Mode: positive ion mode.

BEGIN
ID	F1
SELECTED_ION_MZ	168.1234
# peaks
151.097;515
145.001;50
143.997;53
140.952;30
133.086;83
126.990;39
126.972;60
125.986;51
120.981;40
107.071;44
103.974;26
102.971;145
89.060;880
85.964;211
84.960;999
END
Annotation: Likely formula C6H14O4 ([M+NH4]+, ion C6H18NO4+). Likely class: Organooxygen compounds. (p = 1.00). RT = 28.5 min.
Peak assignments: m/z 151.097 C6H15O4+; m/z 133.086 C6H13O3+; m/z 107.071 C4H11O3+; m/z 89.060 C4H9O2+
Ranked candidates for C6H14O4 [M+NH4]+: 0.53 Triethylene glycol, OCCOCCOCCO; 0.47 none of these

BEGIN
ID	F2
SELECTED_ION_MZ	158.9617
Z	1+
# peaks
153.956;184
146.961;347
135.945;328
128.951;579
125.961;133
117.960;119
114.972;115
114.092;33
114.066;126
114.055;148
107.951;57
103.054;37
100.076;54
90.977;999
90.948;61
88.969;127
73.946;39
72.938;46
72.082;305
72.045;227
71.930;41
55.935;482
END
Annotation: Likely inorganic or metal-containing ion. (p = 0.80). RT = 28.6 min

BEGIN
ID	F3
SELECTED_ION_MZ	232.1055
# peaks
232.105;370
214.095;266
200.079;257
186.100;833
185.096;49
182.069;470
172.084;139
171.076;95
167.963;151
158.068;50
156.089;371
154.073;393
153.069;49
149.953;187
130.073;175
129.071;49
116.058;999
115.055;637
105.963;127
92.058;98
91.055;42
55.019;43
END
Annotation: Composition C14H15O3+; not identified further. The selected precursor is its M+1 isotope peak. RT = 28.6 min

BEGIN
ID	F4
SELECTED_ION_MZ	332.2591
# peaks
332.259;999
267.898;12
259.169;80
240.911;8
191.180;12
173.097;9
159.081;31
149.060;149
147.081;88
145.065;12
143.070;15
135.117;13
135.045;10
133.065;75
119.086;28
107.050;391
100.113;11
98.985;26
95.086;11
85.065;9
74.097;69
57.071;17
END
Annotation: Ion formula probably C21H34NO2+. (p = 0.86). RT = 28.6 min.
Peak assignments: m/z 332.259 precursor; m/z 259.169 C17H23O2+; m/z 159.081 C11H11O+; m/z 149.060 C9H9O2+; m/z 147.081 C10H11O+; m/z 133.065 C9H9O+; m/z 119.086 C9H11+; m/z 107.050 C7H7O+; m/z 74.097 C4H12N+; m/z 57.071 C4H9+

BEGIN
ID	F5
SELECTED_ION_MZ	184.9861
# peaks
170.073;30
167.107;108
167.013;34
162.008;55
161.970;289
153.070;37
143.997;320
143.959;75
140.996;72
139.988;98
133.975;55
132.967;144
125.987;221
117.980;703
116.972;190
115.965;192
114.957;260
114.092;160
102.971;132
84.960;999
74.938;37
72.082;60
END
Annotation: Likely inorganic or metal-containing ion. (p = 0.80). RT = 28.7 min

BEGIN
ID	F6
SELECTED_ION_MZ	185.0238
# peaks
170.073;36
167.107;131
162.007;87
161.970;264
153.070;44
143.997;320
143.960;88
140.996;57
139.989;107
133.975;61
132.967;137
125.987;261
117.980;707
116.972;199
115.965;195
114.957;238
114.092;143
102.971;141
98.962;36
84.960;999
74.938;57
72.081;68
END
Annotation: Likely inorganic or metal-containing ion. (p = 0.80). RT = 28.8 min

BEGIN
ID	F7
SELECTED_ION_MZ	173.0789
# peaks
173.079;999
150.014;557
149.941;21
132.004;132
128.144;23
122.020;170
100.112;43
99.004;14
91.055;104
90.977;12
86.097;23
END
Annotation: Composition C6H14NaO4+; not identified further. This ion alone may not settle the call. RT = 28.8 min

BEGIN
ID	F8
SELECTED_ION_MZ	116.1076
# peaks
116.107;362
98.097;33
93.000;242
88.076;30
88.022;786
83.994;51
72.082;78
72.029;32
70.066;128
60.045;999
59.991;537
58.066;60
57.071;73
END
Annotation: Composition C6H14NO+; not identified further. Some main peaks are unassigned, so the spectrum may be mixed. RT = 28.8 min

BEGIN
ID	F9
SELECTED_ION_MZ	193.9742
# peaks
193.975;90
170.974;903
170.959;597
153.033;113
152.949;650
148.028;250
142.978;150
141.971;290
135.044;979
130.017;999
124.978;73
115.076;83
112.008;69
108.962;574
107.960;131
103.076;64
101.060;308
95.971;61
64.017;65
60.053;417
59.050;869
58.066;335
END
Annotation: Not annotated. RT = 28.8 min

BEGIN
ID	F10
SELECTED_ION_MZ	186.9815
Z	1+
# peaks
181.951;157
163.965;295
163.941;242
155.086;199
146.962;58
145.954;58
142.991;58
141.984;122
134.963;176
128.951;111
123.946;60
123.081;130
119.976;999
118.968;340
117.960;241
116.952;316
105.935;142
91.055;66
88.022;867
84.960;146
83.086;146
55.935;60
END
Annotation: Likely inorganic or metal-containing ion. (p = 0.80). RT = 29.0 min

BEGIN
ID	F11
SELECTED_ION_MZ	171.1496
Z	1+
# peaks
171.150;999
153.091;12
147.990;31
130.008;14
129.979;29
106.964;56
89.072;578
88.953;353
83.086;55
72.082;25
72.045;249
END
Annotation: [M+H]+ of C9H18N2O; best candidate, uncertain: 3-Cyclohexyl-1,1-dimethylurea, CN(C)C(=O)NC1CCCCC1. (p = 0.52). RT = 29.2 min.
Peak assignments: m/z 171.150 precursor; m/z 89.072 C3H9N2O+; m/z 83.086 C6H11+; m/z 72.082 C4H10N+; m/z 72.045 C3H6NO+
Ranked candidates for C9H18N2O [M+H]+: 0.52 3-Cyclohexyl-1,1-dimethylurea, CN(C)C(=O)NC1CCCCC1; 0.48 none of these

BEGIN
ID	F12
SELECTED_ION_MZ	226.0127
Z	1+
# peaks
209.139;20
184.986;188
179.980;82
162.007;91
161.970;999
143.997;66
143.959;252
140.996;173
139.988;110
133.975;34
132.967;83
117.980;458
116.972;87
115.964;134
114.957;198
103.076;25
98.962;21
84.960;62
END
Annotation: Likely inorganic or metal-containing ion. (p = 0.80). RT = 29.2 min

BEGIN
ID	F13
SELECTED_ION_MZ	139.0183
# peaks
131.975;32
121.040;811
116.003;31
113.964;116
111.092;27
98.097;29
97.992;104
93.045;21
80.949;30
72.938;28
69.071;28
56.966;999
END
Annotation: Reads as calcium adduct ion (CaC4H7N2O+). (p = 0.92). RT = 29.3 min

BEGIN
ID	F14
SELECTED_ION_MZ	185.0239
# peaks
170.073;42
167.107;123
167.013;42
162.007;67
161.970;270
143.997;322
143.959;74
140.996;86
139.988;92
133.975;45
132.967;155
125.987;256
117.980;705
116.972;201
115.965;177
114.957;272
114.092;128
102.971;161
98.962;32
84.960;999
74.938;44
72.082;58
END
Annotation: Likely inorganic or metal-containing ion. (p = 0.80). RT = 29.3 min

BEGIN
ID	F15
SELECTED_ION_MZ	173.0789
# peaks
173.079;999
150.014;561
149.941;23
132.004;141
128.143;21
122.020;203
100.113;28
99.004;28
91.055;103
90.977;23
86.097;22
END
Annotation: Composition C6H14NaO4+; not identified further. This ion alone may not settle the call. Some main peaks are unassigned, so the spectrum may be mixed. RT = 29.4 min

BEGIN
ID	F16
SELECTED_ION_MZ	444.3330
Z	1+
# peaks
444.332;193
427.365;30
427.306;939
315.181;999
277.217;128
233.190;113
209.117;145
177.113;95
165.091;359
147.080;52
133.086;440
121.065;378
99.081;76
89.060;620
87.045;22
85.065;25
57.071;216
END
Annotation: Likely CC(C)(C)CC(C)(C)c1ccc(OCCOCCOCCOCCOCCO)cc1 (C24H42O6, [M+NH4]+). (p = 0.77). RT = 29.4 min.
Peak assignments: m/z 444.332 precursor; m/z 427.306 C24H43O6+; m/z 315.181 C16H27O6+ from *c1ccc(OCCOCCOCCOCCOCCO)cc1; m/z 233.190 C16H25O+ from *CCOc1ccc(C(C)(C)CC(C)(C)C)cc1; m/z 209.117 C12H17O3+; m/z 165.091 C10H13O2+; m/z 147.080 C10H11O+; m/z 121.065 C8H9O+; m/z 99.081 C6H11O+; m/z 57.071 C4H9+ from *C(C)(C)C
Ranked candidates for C24H42O6 [M+NH4]+: 0.77 CC(C)(C)CC(C)(C)c1ccc(OCCOCCOCCOCCOCCO)cc1; 0.23 none of these

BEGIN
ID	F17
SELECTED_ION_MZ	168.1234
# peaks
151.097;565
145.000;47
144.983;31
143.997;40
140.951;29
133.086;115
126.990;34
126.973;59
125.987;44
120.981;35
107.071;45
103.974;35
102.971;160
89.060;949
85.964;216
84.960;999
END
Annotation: Likely formula C6H14O4 ([M+NH4]+, ion C6H18NO4+). Likely class: Organooxygen compounds. (p = 1.00). RT = 29.4 min.
Peak assignments: m/z 151.097 C6H15O4+; m/z 133.086 C6H13O3+; m/z 107.071 C4H11O3+; m/z 89.060 C4H9O2+
Ranked candidates for C6H14O4 [M+NH4]+: 0.53 Triethylene glycol, OCCOCCOCCO; 0.47 none of these

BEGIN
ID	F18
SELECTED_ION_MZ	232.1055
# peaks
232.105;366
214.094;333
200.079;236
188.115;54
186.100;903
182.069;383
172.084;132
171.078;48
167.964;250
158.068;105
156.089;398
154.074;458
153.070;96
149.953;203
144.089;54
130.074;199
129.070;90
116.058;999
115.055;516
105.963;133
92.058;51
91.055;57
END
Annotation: Composition C14H15O3+; not identified further. The selected precursor is its M+1 isotope peak. RT = 29.5 min

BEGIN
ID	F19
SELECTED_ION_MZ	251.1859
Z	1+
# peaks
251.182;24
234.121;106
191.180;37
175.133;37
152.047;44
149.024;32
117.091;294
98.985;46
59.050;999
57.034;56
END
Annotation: [M+H]+ of C12H26O5; a weak lead is Tetrapropylene glycol, CC(O)COC(C)COC(C)COC(C)CO or something close to it. Likely class: Organooxygen compounds. (p = 0.51). RT = 29.5 min.
Peak assignments: m/z 117.091 C6H13O2+; m/z 59.050 C3H7O+; m/z 57.034 C3H5O+
Ranked candidates for C12H26O5 [M+H]+: 0.47 Tetrapropylene glycol, CC(O)COC(C)COC(C)COC(C)CO; 0.07 CC(O)COCC(C)OC(C)COCC(C)O; 0.06 1-[2-[2-(2-hydroxypropoxy)propoxy]propoxy]propan-2-ol, CC(O)COCC(C)OCC(C)OCC(C)O; 0.04 3-[3-[3-(3-hydroxypropoxy)propoxy]propoxy]propan-1-ol, OCCCOCCCOCCCOCCCO; 0.36 none of these

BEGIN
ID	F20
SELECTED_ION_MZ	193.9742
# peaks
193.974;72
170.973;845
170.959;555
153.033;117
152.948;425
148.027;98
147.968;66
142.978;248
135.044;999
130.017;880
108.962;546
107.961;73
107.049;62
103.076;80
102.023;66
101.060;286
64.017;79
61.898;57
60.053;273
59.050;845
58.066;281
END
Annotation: Unassigned. RT = 29.6 min

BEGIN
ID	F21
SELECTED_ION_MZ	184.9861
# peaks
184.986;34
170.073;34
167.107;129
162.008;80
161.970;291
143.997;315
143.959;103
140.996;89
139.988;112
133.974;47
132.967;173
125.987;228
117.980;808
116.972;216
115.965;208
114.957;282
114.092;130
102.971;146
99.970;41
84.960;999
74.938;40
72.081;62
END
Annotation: Likely inorganic or metal-containing ion. (p = 0.80). RT = 29.7 min

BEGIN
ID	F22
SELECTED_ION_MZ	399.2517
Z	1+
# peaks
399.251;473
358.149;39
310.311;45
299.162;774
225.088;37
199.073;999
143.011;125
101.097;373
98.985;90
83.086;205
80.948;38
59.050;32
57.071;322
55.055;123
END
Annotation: [M+H]+ of C18H39O7P; best candidate, uncertain: Tri(butoxyethyl)phosphate, CCCCOCCOP(=O)(OCCOCCCC)OCCOCCCC. Likely class: Organic phosphoric acids and derivatives. (p = 0.67). RT = 29.9 min.
Peak assignments: m/z 399.251 precursor; m/z 299.162 C12H28O6P+; m/z 199.073 C6H16O5P+; m/z 143.011 C2H8O5P+; m/z 101.097 C6H13O+; m/z 98.985 H4O4P+; m/z 83.086 C6H11+; m/z 57.071 C4H9+; m/z 55.055 C4H7+
Ranked candidates for C18H39O7P [M+H]+: 0.67 Tri(butoxyethyl)phosphate, CCCCOCCOP(=O)(OCCOCCCC)OCCOCCCC; 0.33 none of these

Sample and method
Organism or sample type: Piper sarmentosum
MS platform: Q Exactive
Sample: material: stem
Project: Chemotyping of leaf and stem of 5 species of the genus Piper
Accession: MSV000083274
